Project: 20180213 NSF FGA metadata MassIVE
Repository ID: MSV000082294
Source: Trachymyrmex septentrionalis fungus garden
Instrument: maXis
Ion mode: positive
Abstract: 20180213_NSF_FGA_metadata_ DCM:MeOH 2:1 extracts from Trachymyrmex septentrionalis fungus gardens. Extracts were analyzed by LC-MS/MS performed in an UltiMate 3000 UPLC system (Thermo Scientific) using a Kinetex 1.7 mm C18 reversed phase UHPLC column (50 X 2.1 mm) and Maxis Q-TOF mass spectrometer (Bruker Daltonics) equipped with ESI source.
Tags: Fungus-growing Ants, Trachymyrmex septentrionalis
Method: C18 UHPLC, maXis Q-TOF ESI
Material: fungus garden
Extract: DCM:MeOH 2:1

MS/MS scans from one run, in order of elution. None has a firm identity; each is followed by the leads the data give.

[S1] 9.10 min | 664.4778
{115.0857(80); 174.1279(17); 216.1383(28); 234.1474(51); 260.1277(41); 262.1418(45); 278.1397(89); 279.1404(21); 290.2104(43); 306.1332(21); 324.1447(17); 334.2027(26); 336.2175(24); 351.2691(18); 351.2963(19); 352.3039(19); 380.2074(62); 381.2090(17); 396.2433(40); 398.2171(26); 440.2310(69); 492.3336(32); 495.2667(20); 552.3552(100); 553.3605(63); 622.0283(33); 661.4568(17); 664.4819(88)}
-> Small ions: 174.1279 C12H16N+, 115.0857 C5H11N2O+.

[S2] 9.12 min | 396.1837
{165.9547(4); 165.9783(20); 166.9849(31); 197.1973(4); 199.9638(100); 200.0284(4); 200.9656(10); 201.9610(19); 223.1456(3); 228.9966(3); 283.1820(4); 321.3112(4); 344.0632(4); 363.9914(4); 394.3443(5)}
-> Tentative composition C21H34NS3+. This scan alone may not settle the call.

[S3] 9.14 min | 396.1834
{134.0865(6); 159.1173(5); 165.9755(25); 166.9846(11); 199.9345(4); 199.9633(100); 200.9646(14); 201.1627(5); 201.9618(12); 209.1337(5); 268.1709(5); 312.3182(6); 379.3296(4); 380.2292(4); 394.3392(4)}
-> Likely formula C21H33NS3 ([M+H]+, ion C21H34NS3+).

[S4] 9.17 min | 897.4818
{107.0473(8); 149.0578(12); 163.1107(20) (C11H15O+); 205.1199(6); 217.1083(4); 219.1016(5) (C13H15O3+); 289.1881(4); 305.1735(5) (C18H25O4+); 415.1243(5) (C18H23O11+); 415.1774(18); 416.1817(5); 418.2085(4); 471.2321(12) (C34H31O2+); 563.2232(100) (C32H35O9+); 564.2288(32); 565.2421(8) (C32H37O9+); 619.2901(63) (C36H43O9+); 620.2892(25); 621.2856(6); 675.3501(44) (C40H51O9+); 676.3528(9); 711.2613(6); 712.3173(4); 729.3000(4); 731.4094(9); 767.3559(4); 768.3351(4); 823.3962(4)}
-> Tentative composition C53H69O12+. (p = 0.57).
Possible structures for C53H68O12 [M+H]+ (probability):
- CC(C)(C)c1cc(CCC(=O)OCC(COC(=O)CCc2ccc(O)cc2)(COC(=O)CCc2ccc(O)cc2)COC(=O)CCc2cc(C(C)(C)C)c(O)c(C(C)(C)C)c2)ccc1O (in silico): 0.14
- not listed: 0.86

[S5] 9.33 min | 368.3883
{106.0380(4); 130.1587(25) (C8H20N+); 165.9747(7); 166.8756(8); 166.9746(8); 168.9810(7); 173.1775(7); 200.2018(13) (C12H26NO+ (C12H24 lost)); 205.1902(9); 222.0509(7); 257.2649(6); 281.1889(11); 284.2934(87) (C18H38NO+ (C6H12 lost)); 285.2992(9); 286.2997(7); 295.2061(4); 309.2236(8); 312.3255(21) (C20H42NO+ (C4H8 lost)); 313.3196(6); 323.2351(5); 325.1855(3); 326.3405(5) (C21H44NO+ (C3H6 lost)); 366.3716(20); 368.3848(100) (C24H50NO+ precursor)}
-> Tentatively N-hexyloctadecanamide, CCCCCCCCCCCCCCCCCC(=O)NCCCCCC or a related isomer (C24H49NO, [M+H]+). This scan alone may not settle the call. (p = 0.55).
Possible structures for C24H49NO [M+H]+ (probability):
- N-hexyloctadecanamide, CCCCCCCCCCCCCCCCCC(=O)NCCCCCC: 0.55
- N-octadecylhexanamide, CCCCCCCCCCCCCCCCCCNC(=O)CCCCC: 0.04
- N-(3,3-dimethylbutyl)octadecanamide, CCCCCCCCCCCCCCCCCC(=O)NCCC(C)(C)C: 0.04
- not listed: 0.37

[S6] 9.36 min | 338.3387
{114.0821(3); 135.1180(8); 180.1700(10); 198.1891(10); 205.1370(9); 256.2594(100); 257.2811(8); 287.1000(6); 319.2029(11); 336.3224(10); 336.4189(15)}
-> Ion formula C22H44NO+; adduct and structure open. This scan alone may not settle the call. Some main peaks are unassigned, so the spectrum may be mixed.

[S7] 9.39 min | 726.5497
{150.0970(24); 169.0628(19); 192.0657(20) (C10H10NO3+); 210.0730(23); 211.0789(16); 217.1378(23); 223.0997(20); 228.0859(29) (C10H14NO5+); 238.0650(34); 291.1327(17); 293.1968(29) (C14H29O6+); 294.1280(22); 308.1544(23); 309.1526(21) (C13H25O8+); 350.1916(64); 368.2062(41) (C19H30NO6+); 382.2194(80); 391.2856(17); 400.2329(17) (C20H34NO7+); 424.2660(100); 425.2869(16) (C24H41O6+); 442.2852(30); 480.3302(30) (C27H46NO6+); 511.2574(22); 554.4090(34); 560.2645(16); 666.5389(49); 667.5256(37)}
-> Tentative composition C41H76NO9+. This scan alone may not settle the call. (p = 0.72)

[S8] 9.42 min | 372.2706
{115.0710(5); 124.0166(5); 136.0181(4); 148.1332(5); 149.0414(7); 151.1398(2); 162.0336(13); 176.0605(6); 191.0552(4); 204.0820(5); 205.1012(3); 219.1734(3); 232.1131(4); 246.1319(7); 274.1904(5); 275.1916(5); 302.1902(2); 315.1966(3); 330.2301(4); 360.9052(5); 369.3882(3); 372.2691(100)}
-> Ion formula C24H38NS+; adduct and structure open. This scan alone may not settle the call.

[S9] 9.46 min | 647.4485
{190.1148(8); 196.9373(6); 207.1403(6); 211.0598(52) (C10H11O5+); 211.0874(6); 212.0627(7); 213.0760(33) (C10H13O5+); 243.2840(6); 265.0961(8); 286.1325(9); 304.1518(10); 309.1500(7) (C20H21O3+); 316.1343(6); 363.1777(10) (C18H28NaO6+); 391.2245(6); 423.2027(12); 425.2104(7) (C20H34NaO8+); 474.3037(8); 475.3018(31) (C26H44NaO6+ (C10H20O2 lost)); 476.3029(9); 535.3279(34); 535.3795(6); 536.3126(10); 587.4326(25) (C36H59O6+ (H5NaO2 lost)); 588.4372(13); 589.4300(6); 644.4772(11); 647.4515(100) (C36H64NaO8+ precursor)}
-> Likely formula C36H64O8 ([M+Na]+, ion C36H64NaO8+). This scan alone may not settle the call. (p = 0.81)

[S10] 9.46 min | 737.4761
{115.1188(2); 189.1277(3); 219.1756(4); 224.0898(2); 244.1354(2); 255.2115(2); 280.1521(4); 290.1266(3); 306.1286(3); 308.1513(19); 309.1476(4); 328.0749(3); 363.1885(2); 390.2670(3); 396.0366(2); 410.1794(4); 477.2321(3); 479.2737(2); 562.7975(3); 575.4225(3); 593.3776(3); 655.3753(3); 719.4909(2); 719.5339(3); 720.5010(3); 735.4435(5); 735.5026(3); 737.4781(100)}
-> Neutral losses: C6H10O5 to 575.4225.

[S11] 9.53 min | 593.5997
{110.1014(5); 124.0817(4); 135.1214(3); 167.9905(3); 189.0770(3); 309.3184(12); 310.3085(100) (C20H40NO+); 311.3081(13); 327.3393(14); 365.1881(3); 517.3604(4)}
-> Tentative composition C38H77N2O2+. This scan alone may not settle the call. (p = 0.82).
Possible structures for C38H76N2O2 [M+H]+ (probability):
- CCCCCCCCCCCCCCCCCC(=O)NCCNC(=O)CCCCCCCCCCCCCCCCC: 0.31
- CC(C)CCCCCCCCCCCCCCC(=O)NCCNC(=O)CCCCCCCCCCCCCCC(C)C: 0.05
- not listed: 0.64

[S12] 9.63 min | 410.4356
{118.9584(8); 119.9789(8); 124.0234(7); 125.0241(6); 132.9173(5); 206.1028(24); 206.9830(7); 207.1017(9); 257.2694(5); 274.2564(4); 284.2941(100) (C18H38NO+ (C9H18 lost)); 285.2969(34); 311.2685(5); 326.3548(6); 350.9935(5); 383.2162(4)}
-> Ion formula C27H56NO+; adduct and structure open. This scan alone may not settle the call. (p = 0.97).
Possible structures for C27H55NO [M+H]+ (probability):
- N-(7-methyloctyl)octadecanamide, CCCCCCCCCCCCCCCCCC(=O)NCCCCCCC(C)C: 0.07
- N-nonyloctadecanamide, CCCCCCCCCCCCCCCCCC(=O)NCCCCCCCCC: 0.05
- not listed: 0.88

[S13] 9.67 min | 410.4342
{163.1482(7) (C12H19+); 169.1044(6); 177.1219(5); 206.1051(11); 207.1076(5); 269.1323(7); 270.0930(3); 274.2526(3); 284.2949(100) (C18H38NO+ (C9H18 lost)); 285.2967(14); 287.0591(6); 326.3450(5); 368.1761(8); 368.3802(3); 389.0428(4); 408.2222(6); 408.3720(4); 408.4113(7); 410.4331(20) (C27H56NO+ precursor)}
-> Ion formula C27H56NO+; adduct and structure open. This scan alone may not settle the call. (p = 0.97).
Possible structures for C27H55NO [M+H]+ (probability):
- N-(7-methyloctyl)octadecanamide, CCCCCCCCCCCCCCCCCC(=O)NCCCCCCC(C)C: 0.07
- N-nonyloctadecanamide, CCCCCCCCCCCCCCCCCC(=O)NCCCCCCCCC: 0.05
- not listed: 0.88

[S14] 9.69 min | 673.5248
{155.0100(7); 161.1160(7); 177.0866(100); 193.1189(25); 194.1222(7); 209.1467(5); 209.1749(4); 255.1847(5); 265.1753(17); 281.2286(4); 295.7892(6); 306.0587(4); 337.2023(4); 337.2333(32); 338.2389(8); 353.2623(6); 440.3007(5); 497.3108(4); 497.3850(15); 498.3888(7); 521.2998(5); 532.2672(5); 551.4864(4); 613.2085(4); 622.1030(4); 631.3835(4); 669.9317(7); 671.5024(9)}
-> Tentative formulas, best first: C37H74N2O6P+ (78% of fragment height).

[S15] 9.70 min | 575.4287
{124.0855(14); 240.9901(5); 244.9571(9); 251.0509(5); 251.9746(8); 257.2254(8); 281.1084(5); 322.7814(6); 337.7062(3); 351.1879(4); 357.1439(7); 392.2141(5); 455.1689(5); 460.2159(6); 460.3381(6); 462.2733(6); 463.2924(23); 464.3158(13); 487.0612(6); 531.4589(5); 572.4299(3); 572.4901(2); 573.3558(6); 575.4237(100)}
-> Tentative composition C33H60NaO6+. This scan alone may not settle the call.

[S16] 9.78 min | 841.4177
{107.0465(21); 121.0616(5); 146.8297(5); 149.0627(7); 160.0855(5); 163.1084(11); 164.1137(7); 176.0795(5); 205.1170(6); 206.1242(8); 219.1048(10); 309.0944(5) (C15H17O7+); 311.1084(16) (C22H15O2+); 333.1860(5) (C23H25O2+); 415.1750(26) (C23H27O7+); 416.1786(11); 457.1842(6) (C25H29O8+); 563.2239(100) (C32H35O9+); 563.3475(7) (C39H47O3+); 564.2260(32); 565.2305(8); 619.2921(56) (C36H43O9+); 620.2880(21); 621.2568(5); 621.3057(7) (C36H45O9+); 675.3543(10) (C40H51O9+ (C9H10O3 lost)); 676.3489(11); 711.2784(7) (C41H43O11+ (C8H18O lost))}
-> [M+H]+ of C49H60O12; best candidate, uncertain: CC(C)(C)c1cc(CCC(=O)OCC(COC(=O)CCc2ccc(O)cc2)(COC(=O)CCc2ccc(O)cc2)COC(=O)CCc2ccc(O)cc2)cc(C(C)(C)C)c1O. (p = 0.61).
Possible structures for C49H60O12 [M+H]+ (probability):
- CC(C)(C)c1cc(CCC(=O)OCC(COC(=O)CCc2ccc(O)cc2)(COC(=O)CCc2ccc(O)cc2)COC(=O)CCc2ccc(O)cc2)cc(C(C)(C)C)c1O: 0.61
- not listed: 0.39

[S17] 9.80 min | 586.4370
{230.0885(6); 274.9369(5); 282.1623(7); 290.9252(9); 296.0906(7); 306.1148(3); 306.9533(5); 362.1082(7); 362.1823(7); 418.1386(7); 418.2508(28) (C24H37NO3P+ (C12H24 lost)); 419.2580(15); 420.2519(7); 420.3413(7); 455.9858(4); 474.3123(100) (C28H45NO3P+ (C8H16 lost)); 475.3141(28); 476.3278(6) (C28H47NO3P+ (C8H14 lost)); 477.9858(4); 530.3741(40) (C32H53NO3P+ (C4H8 lost)); 531.3783(14); 538.0062(6); 543.5246(5); 558.0174(36); 559.0045(4); 564.0567(3); 583.5353(8); 584.2689(3)}
-> Likely formula C36H60NO3P ([M+H]+, ion C36H61NO3P+). This scan alone may not settle the call. (p = 0.77).
Possible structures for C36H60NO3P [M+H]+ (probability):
- CCCCN(CCCC)P(=O)(Oc1ccc(C(C)(C)C)cc1C(C)(C)C)Oc1ccc(C(C)(C)C)cc1C(C)(C)C (in silico): 0.09
- CC(C)(C)c1cc(C(C)(C)C)c(OP(N)(=O)Oc2c(C(C)(C)C)cc(C(C)(C)C)cc2C(C)(C)C)c(C(C)(C)C)c1 (in silico): 0.03
- not listed: 0.88

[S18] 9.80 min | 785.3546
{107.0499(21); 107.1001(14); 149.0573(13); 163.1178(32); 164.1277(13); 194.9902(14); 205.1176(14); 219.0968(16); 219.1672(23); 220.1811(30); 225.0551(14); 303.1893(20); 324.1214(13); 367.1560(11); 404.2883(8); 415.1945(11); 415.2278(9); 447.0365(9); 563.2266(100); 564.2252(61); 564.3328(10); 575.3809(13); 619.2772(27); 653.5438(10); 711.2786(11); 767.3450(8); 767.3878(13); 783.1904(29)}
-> Small ions: 164.1277 C7H18NO3+, 107.0499 C7H7O+.

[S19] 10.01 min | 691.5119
{447.2307(1); 465.2387(2); 465.2796(1); 467.2577(2) (C23H40NaO8+); 521.3021(1); 577.3669(14) (C31H54NaO8+ (C8H18 lost)); 578.3765(9); 579.3896(14) (C31H56NaO8+ (C8H16 lost)); 580.3907(7); 581.3955(3); 689.4965(32); 691.5142(100) (C39H72NaO8+ precursor)}
-> Tentative composition C39H72NaO8+. This ion alone may not settle the call. (p = 0.79)
